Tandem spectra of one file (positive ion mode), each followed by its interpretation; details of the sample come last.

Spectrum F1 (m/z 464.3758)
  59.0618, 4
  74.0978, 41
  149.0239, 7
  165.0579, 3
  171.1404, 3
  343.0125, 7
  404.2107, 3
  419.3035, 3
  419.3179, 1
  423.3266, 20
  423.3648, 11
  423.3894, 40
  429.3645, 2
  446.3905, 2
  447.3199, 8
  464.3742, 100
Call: Tentative composition C28H50NO4+. A better scan would help confirm this. tR 300 s.

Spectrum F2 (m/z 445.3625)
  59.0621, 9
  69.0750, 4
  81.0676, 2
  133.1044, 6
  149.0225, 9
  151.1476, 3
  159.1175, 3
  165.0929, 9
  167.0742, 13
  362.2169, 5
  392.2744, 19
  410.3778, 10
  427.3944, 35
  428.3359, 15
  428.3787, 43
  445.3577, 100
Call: Losses from the precursor: NH3 to 428.3359. Fragments with one fitting formula: 159.1175 C12H15+, 151.1476 C11H19+. tR 305 s.

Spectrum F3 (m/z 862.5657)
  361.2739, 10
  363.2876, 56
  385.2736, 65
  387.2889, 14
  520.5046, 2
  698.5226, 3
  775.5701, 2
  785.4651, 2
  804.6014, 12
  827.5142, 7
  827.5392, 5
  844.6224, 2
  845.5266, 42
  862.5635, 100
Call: Ion C48H81NO10P+, likely [M+NH4]+ of C48H77O10P; structure open. Class: Glycerophospholipids. Confidence 0.87. tR 306 s.
Assigned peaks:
862.5635 precursor
387.2889 C25H39O3+
385.2736 C25H37O3+
363.2876 C23H39O3+
361.2739 C23H37O3+

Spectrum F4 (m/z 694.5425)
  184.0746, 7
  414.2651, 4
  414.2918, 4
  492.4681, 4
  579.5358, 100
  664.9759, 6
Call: The ion is C37H77NO8P+. tR 307 s.

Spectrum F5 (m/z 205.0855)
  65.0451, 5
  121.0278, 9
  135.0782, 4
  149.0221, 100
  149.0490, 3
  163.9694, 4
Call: Tentative composition C12H13O3+. A better scan would help confirm this. tR 317 s.

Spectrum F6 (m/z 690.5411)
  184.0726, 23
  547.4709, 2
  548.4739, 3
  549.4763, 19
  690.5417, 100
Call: Ion C38H77NO7P+, likely [M+H]+ of C38H76NO7P; structure open. Class: Glycerophospholipids. Confidence 0.75. tR 346 s.
Assigned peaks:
690.5417 precursor
547.4709 C35H63O4+ (loss of C3H14NO3P)
184.0726 C5H15NO4P+

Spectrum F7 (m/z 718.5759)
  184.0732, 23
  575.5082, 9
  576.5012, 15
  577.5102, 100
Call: Candidate ion formulas, none certain: C40H81NO7P+ 0.67. Top candidate: [M+H]+ of C40H80NO7P. tR 387 s.

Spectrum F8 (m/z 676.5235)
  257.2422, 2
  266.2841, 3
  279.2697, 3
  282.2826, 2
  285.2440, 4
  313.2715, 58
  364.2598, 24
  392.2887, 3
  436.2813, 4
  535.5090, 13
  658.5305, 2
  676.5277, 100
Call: Tentative composition C37H75NO7P+. A better scan would help confirm this. tR 423 s.

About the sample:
Run type: pooled QC
Method: positive mode QTOF lipidomics
Dataset: Metabolomics Workbench ST000678 - GNPS - Functional genomics study on Non Alcoholic fatty liver disease (NAFLD)
